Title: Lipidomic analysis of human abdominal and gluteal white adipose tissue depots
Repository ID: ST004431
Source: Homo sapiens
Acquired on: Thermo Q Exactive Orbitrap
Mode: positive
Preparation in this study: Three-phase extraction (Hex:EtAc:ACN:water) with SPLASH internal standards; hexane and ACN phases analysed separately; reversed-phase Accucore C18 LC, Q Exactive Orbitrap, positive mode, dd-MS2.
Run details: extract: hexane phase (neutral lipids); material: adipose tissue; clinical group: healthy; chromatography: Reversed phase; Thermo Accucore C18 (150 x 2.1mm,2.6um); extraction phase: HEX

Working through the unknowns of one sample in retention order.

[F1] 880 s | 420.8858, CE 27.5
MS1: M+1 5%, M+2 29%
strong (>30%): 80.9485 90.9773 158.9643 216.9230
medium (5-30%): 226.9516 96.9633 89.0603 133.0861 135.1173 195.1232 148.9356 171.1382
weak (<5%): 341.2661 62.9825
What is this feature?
Likely inorganic or metal-containing ion.

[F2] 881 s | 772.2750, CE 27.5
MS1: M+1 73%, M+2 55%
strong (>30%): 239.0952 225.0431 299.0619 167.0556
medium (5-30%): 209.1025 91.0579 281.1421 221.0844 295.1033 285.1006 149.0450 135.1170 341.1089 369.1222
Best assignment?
Likely siloxane background ion.

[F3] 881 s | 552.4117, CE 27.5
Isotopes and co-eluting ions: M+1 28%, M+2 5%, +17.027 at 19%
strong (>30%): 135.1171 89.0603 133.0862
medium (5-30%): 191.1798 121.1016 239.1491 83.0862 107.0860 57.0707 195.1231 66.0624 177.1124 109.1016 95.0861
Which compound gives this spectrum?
Best ion formula, uncertain: C28H58NO9+.
Peaks: 239.1491 = C10H23O6+; 195.1231 = C8H19O5+; 191.1798 = C14H23+; 177.1124 = C8H17O4+; 133.0862 = C6H13O3+; 109.1016 = C8H13+; 107.0860 = C8H11+; 95.0861 = C7H11+; 89.0603 = C4H9O2+; 83.0862 = C6H11+; 57.0707 = C4H9+

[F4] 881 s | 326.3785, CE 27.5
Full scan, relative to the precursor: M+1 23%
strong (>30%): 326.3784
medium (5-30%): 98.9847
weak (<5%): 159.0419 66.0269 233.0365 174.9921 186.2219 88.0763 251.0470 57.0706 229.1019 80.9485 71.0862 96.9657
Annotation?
Best ion formula, uncertain: C22H48N+.

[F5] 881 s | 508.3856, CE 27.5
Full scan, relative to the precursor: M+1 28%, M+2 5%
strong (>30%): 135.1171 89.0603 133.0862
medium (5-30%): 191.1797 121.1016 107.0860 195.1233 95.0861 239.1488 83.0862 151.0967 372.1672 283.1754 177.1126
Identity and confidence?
C26H54NO8+; most likely C26H50O8 as [M+NH4]+. No structure assigned.
Peaks: 283.1754 = C12H27O7+; 195.1233 = C8H19O5+; 191.1797 = C14H23+; 177.1126 = C8H17O4+; 151.0967 = C6H15O4+; 133.0862 = C6H13O3+; 107.0860 = C8H11+; 95.0861 = C7H11+; 89.0603 = C4H9O2+; 83.0862 = C6H11+

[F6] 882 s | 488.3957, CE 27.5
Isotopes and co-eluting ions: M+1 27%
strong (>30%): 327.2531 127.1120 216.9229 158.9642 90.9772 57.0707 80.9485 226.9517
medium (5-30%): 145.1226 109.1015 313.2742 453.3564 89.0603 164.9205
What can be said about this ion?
Ion formula C27H54NO6+; adduct and structure open.

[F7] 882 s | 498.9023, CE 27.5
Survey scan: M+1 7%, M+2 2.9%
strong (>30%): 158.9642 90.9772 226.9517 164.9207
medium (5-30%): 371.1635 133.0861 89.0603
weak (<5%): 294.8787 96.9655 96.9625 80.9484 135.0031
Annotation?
Likely inorganic or metal-containing ion.

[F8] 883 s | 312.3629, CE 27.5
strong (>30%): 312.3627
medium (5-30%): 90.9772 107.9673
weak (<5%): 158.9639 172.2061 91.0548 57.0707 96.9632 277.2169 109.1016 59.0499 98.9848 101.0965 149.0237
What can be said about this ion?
Best ion formula, uncertain: C21H46N+. This spectrum alone may not be enough to confirm it. The spectrum may be mixed.
